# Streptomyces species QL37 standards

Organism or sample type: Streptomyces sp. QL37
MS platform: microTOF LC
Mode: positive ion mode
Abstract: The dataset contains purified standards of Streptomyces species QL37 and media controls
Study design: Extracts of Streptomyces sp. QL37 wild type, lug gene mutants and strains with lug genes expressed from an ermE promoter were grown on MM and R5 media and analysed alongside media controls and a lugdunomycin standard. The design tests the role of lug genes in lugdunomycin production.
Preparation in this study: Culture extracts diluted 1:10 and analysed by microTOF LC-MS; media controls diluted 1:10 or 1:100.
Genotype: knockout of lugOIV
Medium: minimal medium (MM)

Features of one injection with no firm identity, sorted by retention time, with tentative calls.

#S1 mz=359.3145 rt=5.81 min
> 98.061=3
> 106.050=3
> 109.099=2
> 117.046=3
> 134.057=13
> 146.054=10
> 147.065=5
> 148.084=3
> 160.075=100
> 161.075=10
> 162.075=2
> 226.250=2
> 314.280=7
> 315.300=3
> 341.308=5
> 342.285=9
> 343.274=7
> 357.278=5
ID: Best ion formula, uncertain: C21H43O4+. This scan alone may not settle the call.

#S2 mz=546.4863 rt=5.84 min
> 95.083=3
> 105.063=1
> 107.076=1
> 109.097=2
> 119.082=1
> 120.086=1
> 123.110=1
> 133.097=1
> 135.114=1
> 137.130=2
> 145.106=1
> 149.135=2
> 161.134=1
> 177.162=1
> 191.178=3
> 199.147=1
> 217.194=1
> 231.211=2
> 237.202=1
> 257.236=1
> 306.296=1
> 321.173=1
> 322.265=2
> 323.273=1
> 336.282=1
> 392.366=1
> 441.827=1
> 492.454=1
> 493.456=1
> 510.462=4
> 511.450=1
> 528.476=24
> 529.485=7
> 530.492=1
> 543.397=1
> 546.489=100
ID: Best ion formula, uncertain: C35H64NO3+. This scan alone may not settle the call. Estimated probability 0.70.
Peak assignments: 191.178 = C14H23+ | 199.147 = C15H19+ | 231.211 = C17H27+ | 492.454 = C35H58N+ loss of 3 H2O | 510.462 = C35H60NO+ loss of 2 H2O | 511.450 = C35H59O2+ loss of H2O + NH3 | 528.476 = C35H62NO2+ loss of H2O | 546.489 = C35H64NO3+ (precursor)

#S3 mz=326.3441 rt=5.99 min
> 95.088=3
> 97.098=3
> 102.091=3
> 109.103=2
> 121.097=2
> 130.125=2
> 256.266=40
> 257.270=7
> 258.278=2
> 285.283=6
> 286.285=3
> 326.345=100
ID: C21H44NO+; most likely C21H43NO as [M+H]+. No structure assigned. Class: Fatty Acyls. Estimated probability 0.95.
Ranked candidates for C21H43NO [M+H]+: 16% amylamine-C16:0, CCCCCCCCCCCCCCCC(=O)NCCCCC | 10% N-(3-methylbutyl)hexadecanamide, CCCCCCCCCCCCCCCC(=O)NCCC(C)C | 6% CCCCCCCCCCCCCCCC(=O)NCC(C)CC (in silico) | 68% not listed
Peak assignments: 102.091 = C5H12NO+ | 109.103 = C8H13+ | 256.266 = C16H34NO+ loss of C5H10 | 258.278 = C16H36NO+ loss of C5H8 | 326.345 = C21H44NO+ (precursor)

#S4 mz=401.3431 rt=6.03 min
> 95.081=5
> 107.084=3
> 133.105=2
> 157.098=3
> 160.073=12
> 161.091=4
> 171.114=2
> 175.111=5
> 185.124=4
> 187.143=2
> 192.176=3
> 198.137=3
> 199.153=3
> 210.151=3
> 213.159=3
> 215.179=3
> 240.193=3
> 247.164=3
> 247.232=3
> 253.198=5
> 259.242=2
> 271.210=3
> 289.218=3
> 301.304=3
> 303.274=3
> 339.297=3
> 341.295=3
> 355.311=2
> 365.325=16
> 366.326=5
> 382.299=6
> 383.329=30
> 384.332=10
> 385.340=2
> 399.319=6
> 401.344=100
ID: The ion is C27H45O2+.

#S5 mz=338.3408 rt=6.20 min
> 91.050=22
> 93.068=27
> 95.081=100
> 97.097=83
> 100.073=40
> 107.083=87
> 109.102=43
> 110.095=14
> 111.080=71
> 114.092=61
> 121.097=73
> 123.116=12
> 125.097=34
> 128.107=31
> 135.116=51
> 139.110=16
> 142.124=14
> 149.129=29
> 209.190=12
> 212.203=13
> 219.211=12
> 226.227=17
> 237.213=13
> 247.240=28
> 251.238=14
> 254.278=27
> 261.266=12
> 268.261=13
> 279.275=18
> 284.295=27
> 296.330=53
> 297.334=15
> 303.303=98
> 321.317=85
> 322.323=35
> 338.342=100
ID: Best ion formula, uncertain: C22H44NO+. Estimated probability 0.89.
Peak assignments: 93.068 = C7H9+ | 109.102 = C8H13+ | 110.095 = C7H12N+ | 111.080 = C7H11O+ | 114.092 = C6H12NO+ | 123.116 = C9H15+ | 125.097 = C8H13O+ | 128.107 = C7H14NO+ | 135.116 = C10H15+ | 142.124 = C8H16NO+ loss of C14H28 | 209.190 = C14H25O+ loss of C8H19N | 212.203 = C13H26NO+ loss of C9H18 | 251.238 = C17H31O+ loss of C5H13N | 268.261 = C17H34NO+ loss of C5H10 | 284.295 = C18H38NO+ loss of C4H6 | 296.330 = C20H42N+ loss of C2H2O | 303.303 = C22H39+ loss of H2O + NH3 | 321.317 = C22H41O+ loss of NH3 | 338.342 = C22H44NO+ (precursor)

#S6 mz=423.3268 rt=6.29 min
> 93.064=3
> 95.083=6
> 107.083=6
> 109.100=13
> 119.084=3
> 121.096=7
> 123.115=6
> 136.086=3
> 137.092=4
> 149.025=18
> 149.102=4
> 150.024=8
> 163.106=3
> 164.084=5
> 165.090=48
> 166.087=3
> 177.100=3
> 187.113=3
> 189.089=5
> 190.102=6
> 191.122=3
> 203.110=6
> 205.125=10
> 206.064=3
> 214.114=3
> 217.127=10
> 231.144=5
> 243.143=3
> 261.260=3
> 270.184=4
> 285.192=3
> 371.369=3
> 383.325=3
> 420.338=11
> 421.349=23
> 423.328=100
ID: Low-mass fragments fit 163.106 C6H15N2O3+, 121.096 C4H13N2O2+.

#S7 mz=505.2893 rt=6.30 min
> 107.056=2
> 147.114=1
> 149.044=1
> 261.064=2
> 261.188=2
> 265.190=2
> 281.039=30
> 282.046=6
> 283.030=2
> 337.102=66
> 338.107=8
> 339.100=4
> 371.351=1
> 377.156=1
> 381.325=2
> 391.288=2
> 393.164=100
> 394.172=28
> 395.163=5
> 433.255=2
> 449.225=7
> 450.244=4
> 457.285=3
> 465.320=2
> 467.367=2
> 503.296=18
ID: Best ion formula, uncertain: C29H46O3PS+. Estimated probability 0.73.
Ranked candidates for C29H45O3PS [M+H]+: 16% CSP(=O)(Oc1ccc(C(C)(C)C)cc1C(C)(C)C)Oc1ccc(C(C)(C)C)cc1C(C)(C)C (in silico) | 84% not listed
Peak assignments: 281.039 = C13H14O3PS+ | 337.102 = C17H22O3PS+ loss of C12H24 | 393.164 = C21H30O3PS+ loss of C8H16 | 449.225 = C25H38O3PS+ loss of C4H8

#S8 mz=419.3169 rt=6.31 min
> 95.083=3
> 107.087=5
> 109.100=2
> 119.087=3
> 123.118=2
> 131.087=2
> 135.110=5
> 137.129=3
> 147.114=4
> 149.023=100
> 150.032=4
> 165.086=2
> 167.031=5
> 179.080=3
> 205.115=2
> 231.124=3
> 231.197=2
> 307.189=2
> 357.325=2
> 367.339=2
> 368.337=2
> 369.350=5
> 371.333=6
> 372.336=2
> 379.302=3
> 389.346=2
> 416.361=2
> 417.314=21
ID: Best ion formula, uncertain: C26H43O4+. Class: Benzene and substituted derivatives. Estimated probability 0.56.
Peak assignments: 107.087 = C8H11+ | 149.023 = C8H5O3+

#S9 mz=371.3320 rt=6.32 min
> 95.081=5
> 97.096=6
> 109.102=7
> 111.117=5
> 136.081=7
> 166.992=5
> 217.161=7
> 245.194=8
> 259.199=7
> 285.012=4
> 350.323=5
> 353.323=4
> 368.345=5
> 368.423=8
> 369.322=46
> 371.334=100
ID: Low-mass fragments fit 111.117 C8H15+, 109.102 C8H13+.

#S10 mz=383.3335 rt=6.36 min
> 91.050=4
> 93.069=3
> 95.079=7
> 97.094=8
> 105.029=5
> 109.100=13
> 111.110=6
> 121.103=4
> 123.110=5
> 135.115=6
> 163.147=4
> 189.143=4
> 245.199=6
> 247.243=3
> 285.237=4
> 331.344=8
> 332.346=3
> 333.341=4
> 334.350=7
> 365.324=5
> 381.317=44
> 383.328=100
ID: Candidate ion formulas, none certain: C27H43O+ (score 0.80, explains 40%). If C27H43O+: peaks explained: 365.324 C27H41+, 247.243 C18H31+, 163.147 C12H19+, 135.115 C10H15+, 109.100 C8H13+, 93.069 C7H9+.

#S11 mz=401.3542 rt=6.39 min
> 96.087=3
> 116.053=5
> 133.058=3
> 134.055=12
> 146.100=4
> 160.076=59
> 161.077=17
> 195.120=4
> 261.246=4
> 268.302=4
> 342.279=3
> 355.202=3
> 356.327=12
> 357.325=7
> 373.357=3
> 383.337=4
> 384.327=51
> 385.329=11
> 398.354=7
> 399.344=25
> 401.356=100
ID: [M+H]+ of C26H44N2O; a weak lead is 3-[2-(hexadecylamino)ethyl]-1H-indol-5-ol, CCCCCCCCCCCCCCCCNCCc1c[nH]c2ccc(O)cc12 or something close to it. Class: Indoles and derivatives. Estimated probability 0.52.
Ranked candidates for C26H44N2O [M+H]+: 52% 3-[2-(hexadecylamino)ethyl]-1H-indol-5-ol, CCCCCCCCCCCCCCCCNCCc1c[nH]c2ccc(O)cc12 | 16% 2-(5-hexadecoxy-1H-indol-3-yl)ethanamine, CCCCCCCCCCCCCCCCOc1ccc2[nH]cc(CCN)c2c1 | 32% not listed
Peak assignments: 160.076 = C10H10NO+ | 268.302 = C18H38N+ loss of C8H7NO | 342.279 = C23H36NO+ loss of C3H9N | 356.327 = C25H42N+ loss of CH3NO | 357.325 = C24H41N2+ loss of C2H4O | 373.357 = C25H45N2+ loss of CO | 384.327 = C26H42NO+ loss of NH3 | 401.356 = C26H45N2O+ (precursor)

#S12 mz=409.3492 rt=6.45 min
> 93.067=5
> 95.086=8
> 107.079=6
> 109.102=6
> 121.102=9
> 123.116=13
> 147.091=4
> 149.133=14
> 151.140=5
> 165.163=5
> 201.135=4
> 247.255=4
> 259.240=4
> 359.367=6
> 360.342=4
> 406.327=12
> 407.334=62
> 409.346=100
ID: Candidate ion formulas, none certain: C29H45O+ (score 0.78, explains 68%). If C29H45O+: main product ions: 259.240 C19H31+, 165.163 C12H21+, 149.133 C11H17+, 123.116 C9H15+, 121.102 C9H13+, 109.102 C8H13+, 95.086 C7H11+.

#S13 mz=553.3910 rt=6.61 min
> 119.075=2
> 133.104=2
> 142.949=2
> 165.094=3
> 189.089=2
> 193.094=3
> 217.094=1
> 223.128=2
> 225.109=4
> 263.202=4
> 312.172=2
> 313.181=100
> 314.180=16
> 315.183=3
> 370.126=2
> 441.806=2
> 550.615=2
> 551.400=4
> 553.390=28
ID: Best ion formula, uncertain: C30H58NaO5S+. Estimated probability 0.71.
Ranked candidates for C30H58O5S [M+Na]+: 37% Didodecyl 3,3'-sulphinylbispropionate, CCCCCCCCCCCCOC(=O)CC[S+]([O-])CCC(=O)OCCCCCCCCCCCC | 63% not listed

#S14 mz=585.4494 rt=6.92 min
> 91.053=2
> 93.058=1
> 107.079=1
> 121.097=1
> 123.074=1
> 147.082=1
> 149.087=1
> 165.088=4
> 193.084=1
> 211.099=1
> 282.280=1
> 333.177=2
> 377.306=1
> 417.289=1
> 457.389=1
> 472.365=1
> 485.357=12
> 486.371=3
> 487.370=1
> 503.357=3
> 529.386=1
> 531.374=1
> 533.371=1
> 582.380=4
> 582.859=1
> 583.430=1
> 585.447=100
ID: C35H62NaO5+; most likely C35H62O5 as [M+Na]+. No structure assigned. This ion alone may not settle the call. Estimated probability 0.85.
Peak assignments: 147.082 = C10H11O+ | 165.088 = C8H14NaO2+ | 211.099 = C11H15O4+ | 457.389 = C27H53O5+ loss of C8H9Na | 485.357 = C29H50NaO4+ loss of C6H12O | 487.370 = C29H52NaO4+ loss of C6H10O | 529.386 = C31H54NaO5+ loss of C4H8 | 585.447 = C35H62NaO5+ (precursor)

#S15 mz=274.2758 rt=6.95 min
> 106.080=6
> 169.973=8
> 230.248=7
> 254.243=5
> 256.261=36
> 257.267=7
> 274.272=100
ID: C16H36NO2+; most likely C16H35NO2 as [M+H]+. No structure assigned. This scan alone may not settle the call. Estimated probability 0.73.
Ranked candidates: 29% Lauryldiethanolamine, CCCCCCCCCCCCN(CCO)CCO as [M+H]+ | 6% Palmitic acid, CCCCCCCCCCCCCCCC(=O)O as [M+NH4]+ | 65% not listed
Peak assignments: 230.248 = C14H32NO+ loss of C2H4O | 256.261 = C16H34NO+ loss of H2O | 274.272 = C16H36NO2+ (precursor)
